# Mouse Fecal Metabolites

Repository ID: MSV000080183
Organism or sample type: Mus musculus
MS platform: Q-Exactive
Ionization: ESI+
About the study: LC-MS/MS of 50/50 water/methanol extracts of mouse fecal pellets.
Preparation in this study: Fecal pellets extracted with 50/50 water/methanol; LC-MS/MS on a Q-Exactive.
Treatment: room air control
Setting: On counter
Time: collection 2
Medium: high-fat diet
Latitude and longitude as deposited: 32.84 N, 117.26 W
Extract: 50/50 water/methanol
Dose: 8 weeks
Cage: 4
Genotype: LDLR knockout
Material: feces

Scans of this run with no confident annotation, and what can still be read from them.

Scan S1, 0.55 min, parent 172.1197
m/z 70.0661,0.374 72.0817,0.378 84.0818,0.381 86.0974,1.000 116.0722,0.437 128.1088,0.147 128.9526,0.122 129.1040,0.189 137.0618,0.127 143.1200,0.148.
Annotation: Unassigned.

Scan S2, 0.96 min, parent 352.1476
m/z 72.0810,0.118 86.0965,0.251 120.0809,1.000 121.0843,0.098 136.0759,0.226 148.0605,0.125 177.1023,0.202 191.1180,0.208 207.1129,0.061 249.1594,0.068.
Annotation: Ion formula probably C14H23N3NaO6+. Another ion of the same compound would help confirm this.
Peak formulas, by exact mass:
  72.0810 = C4H10N+
  86.0965 = C5H12N+
  120.0809 = C8H10N+
  136.0759 = C8H10NO+
  148.0605 = C5H10NO4+
  177.1023 = C10H13N2O+
  191.1180 = C11H15N2O+
  207.1129 = C11H15N2O2+

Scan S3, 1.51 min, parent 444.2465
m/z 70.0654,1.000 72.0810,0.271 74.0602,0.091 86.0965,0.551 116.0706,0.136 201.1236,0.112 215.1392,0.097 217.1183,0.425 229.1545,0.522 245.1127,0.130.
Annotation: By mass alone: 116.0706 C5H10NO2+, 86.0965 C5H12N+, 74.0602 C3H8NO+, 72.0810 C4H10N+, 70.0654 C4H8N+. Often a marker: 86.0965 (leucine or isoleucine immonium), 70.0654 (proline immonium); isomers are possible.

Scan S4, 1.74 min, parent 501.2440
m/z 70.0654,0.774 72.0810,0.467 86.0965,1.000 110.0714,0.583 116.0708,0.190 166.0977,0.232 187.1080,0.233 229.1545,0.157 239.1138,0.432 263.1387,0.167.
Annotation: Ion C24H33N6O6+, likely [M+H]+ of C24H32N6O6; structure open. Likely class: Polypeptides. A better scan would help confirm this.
Possible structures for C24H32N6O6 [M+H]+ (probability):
  CC(O)C(NC(=O)C(N)Cc1cnc[nH]1)C(=O)N1CCCC1C(=O)NC(Cc1ccccc1)C(=O)O (in silico) (19%)
  none of these (81%)
Peak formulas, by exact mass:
  70.0654 = C4H8N+
  72.0810 = C4H10N+
  86.0965 = C5H12N+
  110.0714 = C5H8N3+
  116.0708 = C5H10NO2+
  166.0977 = C8H12N3O+
  187.1080 = C8H15N2O3+
  229.1545 = C11H21N2O3+
  239.1138 = C10H15N4O3+
  263.1387 = C14H19N2O3+

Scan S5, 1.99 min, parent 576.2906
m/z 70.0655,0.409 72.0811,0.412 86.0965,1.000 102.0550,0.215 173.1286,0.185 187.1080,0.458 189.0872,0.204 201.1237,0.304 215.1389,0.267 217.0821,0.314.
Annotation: Ion C24H42N5O11+, likely [M+H]+ of C24H41N5O11; structure open. A better scan would help confirm this.
Peak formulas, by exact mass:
  70.0655 = C4H8N+
  72.0811 = C4H10N+
  86.0965 = C5H12N+
  102.0550 = C4H8NO2+
  173.1286 = C8H17N2O2+
  187.1080 = C8H15N2O3+
  189.0872 = C7H13N2O4+
  201.1237 = C9H17N2O3+
  215.1389 = C10H19N2O3+
  217.0821 = C8H13N2O5+

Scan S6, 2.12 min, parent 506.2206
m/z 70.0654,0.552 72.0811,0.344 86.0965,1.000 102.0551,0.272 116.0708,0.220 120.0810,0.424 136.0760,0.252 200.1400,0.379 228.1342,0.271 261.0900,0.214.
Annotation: By mass alone: 120.0810 C8H10N+, 116.0708 C5H10NO2+, 102.0551 C4H8NO2+, 86.0965 C5H12N+, 72.0811 C4H10N+, 70.0654 C4H8N+. Often a marker: 120.0810 (phenylalanine immonium), 86.0965 (leucine or isoleucine immonium), 70.0654 (proline immonium); isomers are possible.

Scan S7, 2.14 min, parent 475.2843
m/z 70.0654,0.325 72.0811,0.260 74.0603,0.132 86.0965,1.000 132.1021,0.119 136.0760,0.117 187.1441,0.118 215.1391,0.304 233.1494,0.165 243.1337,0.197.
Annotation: By mass alone: 86.0965 C5H12N+, 74.0603 C3H8NO+, 72.0811 C4H10N+, 70.0654 C4H8N+. Often a marker: 86.0965 (leucine or isoleucine immonium), 70.0654 (proline immonium); isomers are possible.

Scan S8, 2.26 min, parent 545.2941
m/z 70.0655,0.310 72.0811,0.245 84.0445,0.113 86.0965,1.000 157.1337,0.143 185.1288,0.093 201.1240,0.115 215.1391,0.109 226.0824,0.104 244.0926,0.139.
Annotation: By mass alone: 86.0965 C5H12N+, 84.0445 C4H6NO+, 72.0811 C4H10N+, 70.0655 C4H8N+. Often a marker: 86.0965 (leucine or isoleucine immonium), 70.0655 (proline immonium); isomers are possible.

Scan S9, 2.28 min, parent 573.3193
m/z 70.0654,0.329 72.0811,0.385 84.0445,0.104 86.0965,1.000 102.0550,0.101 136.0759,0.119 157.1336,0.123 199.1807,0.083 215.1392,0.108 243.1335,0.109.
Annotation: By mass alone: 102.0550 C4H8NO2+, 86.0965 C5H12N+, 84.0445 C4H6NO+, 72.0811 C4H10N+, 70.0654 C4H8N+. Often a marker: 86.0965 (leucine or isoleucine immonium), 70.0654 (proline immonium); isomers are possible.

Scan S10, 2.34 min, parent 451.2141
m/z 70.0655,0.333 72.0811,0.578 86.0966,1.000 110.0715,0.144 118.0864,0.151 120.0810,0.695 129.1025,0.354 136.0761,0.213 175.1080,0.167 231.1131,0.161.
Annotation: By mass alone: 136.0761 C8H10NO+, 120.0810 C8H10N+, 118.0864 C5H12NO2+, 86.0966 C5H12N+, 72.0811 C4H10N+, 70.0655 C4H8N+. Often a marker: 136.0761 (tyrosine immonium), 120.0810 (phenylalanine immonium), 86.0966 (leucine or isoleucine immonium); isomers are possible.

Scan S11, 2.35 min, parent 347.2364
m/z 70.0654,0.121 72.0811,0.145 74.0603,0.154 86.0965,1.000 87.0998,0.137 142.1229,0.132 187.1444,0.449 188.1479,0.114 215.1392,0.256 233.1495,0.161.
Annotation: Ion formula probably C16H32N3O5+. What was isolated is the M+1 isotope of that ion.

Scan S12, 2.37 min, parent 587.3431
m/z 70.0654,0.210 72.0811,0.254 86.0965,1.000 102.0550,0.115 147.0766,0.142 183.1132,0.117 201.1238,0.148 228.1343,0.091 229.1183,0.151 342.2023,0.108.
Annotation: Ion formula probably C26H47N6O9+.
Peak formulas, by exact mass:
  70.0654 = C4H8N+
  72.0811 = C4H10N+
  86.0965 = C5H12N+
  102.0550 = C4H8NO2+
  147.0766 = C5H11N2O3+
  183.1132 = C9H15N2O2+
  201.1238 = C9H17N2O3+
  228.1343 = C10H18N3O3+
  342.2023 = C16H28N3O5+

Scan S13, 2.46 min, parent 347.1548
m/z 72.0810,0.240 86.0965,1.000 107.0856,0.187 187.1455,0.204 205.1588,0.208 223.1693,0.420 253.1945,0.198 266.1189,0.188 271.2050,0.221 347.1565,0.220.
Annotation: By mass alone: 107.0856 C8H11+, 86.0965 C5H12N+, 72.0810 C4H10N+. Often a marker: 86.0965 (leucine or isoleucine immonium); isomers are possible.

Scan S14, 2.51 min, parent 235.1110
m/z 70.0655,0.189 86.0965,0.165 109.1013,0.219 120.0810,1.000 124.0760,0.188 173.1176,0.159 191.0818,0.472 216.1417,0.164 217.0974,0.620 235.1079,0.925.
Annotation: By mass alone: 109.1013 C8H13+, 86.0965 C5H12N+, 70.0655 C4H8N+. Often a marker: 86.0965 (leucine or isoleucine immonium), 70.0655 (proline immonium); isomers are possible.

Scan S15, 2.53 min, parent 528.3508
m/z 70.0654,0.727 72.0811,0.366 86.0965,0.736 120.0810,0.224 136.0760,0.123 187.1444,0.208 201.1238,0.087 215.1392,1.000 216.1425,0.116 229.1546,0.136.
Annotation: By mass alone: 136.0760 C8H10NO+, 120.0810 C8H10N+, 86.0965 C5H12N+, 72.0811 C4H10N+, 70.0654 C4H8N+. Often a marker: 120.0810 (phenylalanine immonium), 86.0965 (leucine or isoleucine immonium), 70.0654 (proline immonium); isomers are possible.
